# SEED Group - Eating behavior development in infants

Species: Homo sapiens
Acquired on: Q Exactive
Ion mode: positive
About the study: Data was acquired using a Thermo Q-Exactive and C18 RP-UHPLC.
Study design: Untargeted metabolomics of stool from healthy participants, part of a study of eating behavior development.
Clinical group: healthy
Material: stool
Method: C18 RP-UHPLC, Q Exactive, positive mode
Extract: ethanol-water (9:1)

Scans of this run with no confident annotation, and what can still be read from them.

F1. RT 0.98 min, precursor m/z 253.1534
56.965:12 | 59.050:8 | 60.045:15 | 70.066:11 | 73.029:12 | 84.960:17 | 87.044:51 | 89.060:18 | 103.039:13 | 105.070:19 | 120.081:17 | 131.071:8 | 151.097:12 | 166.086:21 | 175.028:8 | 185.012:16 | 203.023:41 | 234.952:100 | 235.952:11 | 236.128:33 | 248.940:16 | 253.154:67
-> Tentative composition C13H21N2O3+. This scan alone may not settle the call.

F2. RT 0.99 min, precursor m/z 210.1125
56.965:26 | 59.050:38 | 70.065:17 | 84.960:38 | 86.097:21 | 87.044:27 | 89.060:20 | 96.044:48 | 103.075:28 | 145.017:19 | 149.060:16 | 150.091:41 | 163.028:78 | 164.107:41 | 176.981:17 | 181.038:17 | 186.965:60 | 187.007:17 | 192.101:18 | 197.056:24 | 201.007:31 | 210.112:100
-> Likely formula C11H15NO3 ([M+H]+, ion C11H16NO3+). (p = 0.81).
Peak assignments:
- 59.050: C3H7O+ (loss of C8H9NO2)
- 70.065: C4H8N+ (loss of C7H8O3)
- 86.097: C5H12N+ (loss of C6H4O3)
- 87.044: C4H7O2+ (loss of C7H9NO)
- 96.044: C5H6NO+ (loss of C6H10O2)
- 103.075: C5H11O2+ (loss of C6H5NO)
- 149.060: C9H9O2+ (loss of C2H7NO)
- 150.091: C9H12NO+ (loss of C2H4O2)
- 164.107: C10H14NO+ (loss of CH2O2)
- 192.101: C11H14NO2+ (loss of H2O)
- 210.112: precursor

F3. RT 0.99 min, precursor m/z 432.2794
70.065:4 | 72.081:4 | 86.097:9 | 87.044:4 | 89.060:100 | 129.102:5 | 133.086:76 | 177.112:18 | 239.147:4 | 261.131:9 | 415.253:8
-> Likely Nonaethylene glycol, OCCOCCOCCOCCOCCOCCOCCOCCOCCO (C18H38O10, [M+NH4]+). Likely class: Organooxygen compounds. (p = 0.86).
Candidates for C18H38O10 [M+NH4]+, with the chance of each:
- Nonaethylene glycol, OCCOCCOCCOCCOCCOCCOCCOCCOCCO: 0.86
- something else: 0.14
Peak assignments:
- 89.060: C4H9O2+ (*CCOCCO)
- 177.112: C8H17O4+ (*CCOCCOCCOCCO)
- 415.253: C18H39O10+ (loss of NH3)

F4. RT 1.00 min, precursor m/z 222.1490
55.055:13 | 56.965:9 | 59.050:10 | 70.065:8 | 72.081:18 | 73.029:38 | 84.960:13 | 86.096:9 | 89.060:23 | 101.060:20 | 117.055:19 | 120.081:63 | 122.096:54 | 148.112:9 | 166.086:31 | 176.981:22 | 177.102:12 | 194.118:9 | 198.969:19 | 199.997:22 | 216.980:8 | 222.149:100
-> Tentative composition C13H20NO2+. (p = 0.86).
Peak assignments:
- 55.055: C4H7+ (loss of C9H13NO2)
- 59.050: C3H7O+ (loss of C10H13NO)
- 70.065: C4H8N+ (loss of C9H12O2)
- 72.081: C4H10N+ (loss of C9H10O2)
- 73.029: C3H5O2+ (loss of C10H15N)
- 86.096: C5H12N+ (loss of C8H8O2)
- 101.060: C5H9O2+ (loss of C8H11N)
- 120.081: C8H10N+ (loss of C5H10O2)
- 122.096: C8H12N+ (loss of C5H8O2)
- 148.112: C10H14N+ (loss of C3H6O2)
- 166.086: C9H12NO2+ (loss of C4H8)
- 194.118: C11H16NO2+ (loss of C2H4)
- 222.149: precursor

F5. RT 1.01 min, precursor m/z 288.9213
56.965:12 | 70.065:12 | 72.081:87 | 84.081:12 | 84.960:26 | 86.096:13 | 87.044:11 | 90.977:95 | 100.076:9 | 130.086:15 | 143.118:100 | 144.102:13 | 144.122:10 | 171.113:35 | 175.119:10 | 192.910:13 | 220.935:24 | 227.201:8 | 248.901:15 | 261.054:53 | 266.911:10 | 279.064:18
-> Likely inorganic or metal-containing ion. This scan alone may not settle the call. (p = 0.78)

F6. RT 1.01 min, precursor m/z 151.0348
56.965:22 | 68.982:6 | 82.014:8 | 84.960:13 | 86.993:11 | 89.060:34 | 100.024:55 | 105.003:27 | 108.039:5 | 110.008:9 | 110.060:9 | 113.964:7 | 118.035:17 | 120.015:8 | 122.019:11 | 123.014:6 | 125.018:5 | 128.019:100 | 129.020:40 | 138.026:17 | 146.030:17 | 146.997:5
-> Probably not a sample metabolite as such: magnesium adduct ion, MgC5H7N2O2+. (p = 0.79)

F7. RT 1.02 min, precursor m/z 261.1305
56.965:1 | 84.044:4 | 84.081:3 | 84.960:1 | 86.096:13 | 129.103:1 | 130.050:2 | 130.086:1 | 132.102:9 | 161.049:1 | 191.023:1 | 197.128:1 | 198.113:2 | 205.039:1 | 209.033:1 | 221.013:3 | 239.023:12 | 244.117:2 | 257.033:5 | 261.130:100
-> By mass alone: 132.102 C6H14NO2+, 86.096 C5H12N+, 84.081 C5H10N+, 84.044 C4H6NO+. Possible markers: 86.096 (leucine or isoleucine immonium), 84.081 (lysine or pipecolate immonium), 84.044 (glutamate or glutamine fragment). Formula: undetermined. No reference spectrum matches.

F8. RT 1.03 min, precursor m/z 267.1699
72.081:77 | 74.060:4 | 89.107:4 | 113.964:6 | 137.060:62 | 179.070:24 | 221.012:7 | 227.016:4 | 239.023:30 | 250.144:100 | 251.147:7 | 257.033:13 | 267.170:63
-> Likely COc1cc(CCC(=O)NCCCCN)ccc1O (C14H22N2O3, [M+H]+). Likely class: Phenols. (p = 0.75).
Candidates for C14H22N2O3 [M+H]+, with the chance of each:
- COc1cc(CCC(=O)NCCCCN)ccc1O: 0.75
- something else: 0.25
Peak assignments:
- 72.081: C4H10N+ (*CCCCN)
- 137.060: C8H9O2+ (*Cc1ccc(O)c(OC)c1)
- 179.070: C10H11O3+ (*C(=O)CCc1ccc(O)c(OC)c1)
- 250.144: C14H20NO3+ (loss of NH3)
- 267.170: precursor

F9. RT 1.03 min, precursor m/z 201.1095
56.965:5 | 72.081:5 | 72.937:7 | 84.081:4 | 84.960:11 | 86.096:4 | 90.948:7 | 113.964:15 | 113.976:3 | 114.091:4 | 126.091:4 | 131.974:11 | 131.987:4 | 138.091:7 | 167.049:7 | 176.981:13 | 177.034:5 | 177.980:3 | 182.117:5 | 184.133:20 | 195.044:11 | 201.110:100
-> By mass alone: 126.091 C7H12NO+, 84.081 C5H10N+, 72.081 C4H10N+. Possible markers: 84.081 (lysine or pipecolate immonium). Formula: undetermined. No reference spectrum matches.

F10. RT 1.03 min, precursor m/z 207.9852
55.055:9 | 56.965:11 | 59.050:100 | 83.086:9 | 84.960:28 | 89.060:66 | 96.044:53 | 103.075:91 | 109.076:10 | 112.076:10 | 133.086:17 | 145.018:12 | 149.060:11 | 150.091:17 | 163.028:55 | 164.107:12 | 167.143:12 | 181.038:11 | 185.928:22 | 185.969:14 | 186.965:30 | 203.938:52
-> Likely inorganic or metal-containing ion. This scan alone may not settle the call. (p = 0.78)

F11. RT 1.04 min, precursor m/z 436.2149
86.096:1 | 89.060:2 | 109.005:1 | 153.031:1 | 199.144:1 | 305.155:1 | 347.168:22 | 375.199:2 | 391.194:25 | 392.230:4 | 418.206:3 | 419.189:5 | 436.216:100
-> Tentative composition C17H35NNaO10+. (p = 0.51).
Peak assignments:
- 89.060: C4H9O2+
- 347.168: C14H28NaO8+ (loss of C3H7NO2)
- 375.199: C16H32NaO8+ (loss of CH3NO2)
- 391.194: C16H32NaO9+ (loss of CH3NO)
- 418.206: C17H33NNaO9+ (loss of H2O)
- 419.189: C17H32NaO10+ (loss of NH3)
- 436.216: precursor

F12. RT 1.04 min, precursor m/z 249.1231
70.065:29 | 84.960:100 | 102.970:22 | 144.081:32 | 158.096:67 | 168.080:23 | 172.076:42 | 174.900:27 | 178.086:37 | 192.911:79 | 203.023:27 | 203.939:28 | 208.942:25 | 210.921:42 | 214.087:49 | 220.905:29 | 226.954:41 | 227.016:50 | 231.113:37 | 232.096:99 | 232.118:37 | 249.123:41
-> Tentative composition C13H17N2O3+.

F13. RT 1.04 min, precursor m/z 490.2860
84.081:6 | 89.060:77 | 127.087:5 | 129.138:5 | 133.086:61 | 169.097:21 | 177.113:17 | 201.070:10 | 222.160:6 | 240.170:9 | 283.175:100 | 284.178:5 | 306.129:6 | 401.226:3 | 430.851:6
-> By mass alone: 127.087 C6H11N2O+, 89.060 C4H9O2+, 84.081 C5H10N+. Possible markers: 89.060 (polyethylene glycol unit). Formula: undetermined. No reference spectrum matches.

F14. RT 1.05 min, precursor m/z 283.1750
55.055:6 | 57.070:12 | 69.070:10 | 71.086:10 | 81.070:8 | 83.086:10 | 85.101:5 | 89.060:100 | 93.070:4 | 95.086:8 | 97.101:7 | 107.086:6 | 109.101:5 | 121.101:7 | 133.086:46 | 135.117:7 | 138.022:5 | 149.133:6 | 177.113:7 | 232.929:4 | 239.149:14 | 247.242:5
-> [M+H]+ of C12H26O7; probably Hexaethylene glycol, OCCOCCOCCOCCOCCOCCO or a near isomer. Likely class: Organooxygen compounds. (p = 0.79).
Candidates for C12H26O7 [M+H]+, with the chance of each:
- Hexaethylene glycol, OCCOCCOCCOCCOCCOCCO: 0.41
- something else: 0.59
Peak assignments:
- 55.055: C4H7+
- 57.070: C4H9+
- 69.070: C5H9+
- 71.086: C5H11+
- 81.070: C6H9+
- 83.086: C6H11+
- 85.101: C6H13+ (loss of C6H14O7)
- 89.060: C4H9O2+ (loss of C8H18O5)
- 93.070: C7H9+ (loss of C5H18O7)
- 95.086: C7H11+ (loss of C5H16O7)
- 97.101: C7H13+ (loss of C5H14O7)
- 107.086: C8H11+ (loss of C4H16O7)
- 109.101: C8H13+ (loss of C4H14O7)
- 121.101: C9H13+ (loss of C3H14O7)
- 135.117: C10H15+ (loss of C2H12O7)
- 149.133: C11H17+ (loss of CH10O7)
- 177.113: C8H17O4+ (loss of C4H10O3)
- 239.149: C10H23O6+ (loss of C2H4O)

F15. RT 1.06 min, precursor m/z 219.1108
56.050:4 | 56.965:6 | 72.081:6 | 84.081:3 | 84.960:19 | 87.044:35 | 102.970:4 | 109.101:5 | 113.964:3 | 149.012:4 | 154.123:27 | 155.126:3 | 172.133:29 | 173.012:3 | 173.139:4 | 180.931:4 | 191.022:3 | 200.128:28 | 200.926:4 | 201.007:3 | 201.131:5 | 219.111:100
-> By mass alone: 154.123 C9H16NO+, 109.101 C8H13+, 87.044 C4H7O2+, 84.081 C5H10N+, 72.081 C4H10N+, 56.050 C3H6N+. Formula: undetermined. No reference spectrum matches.
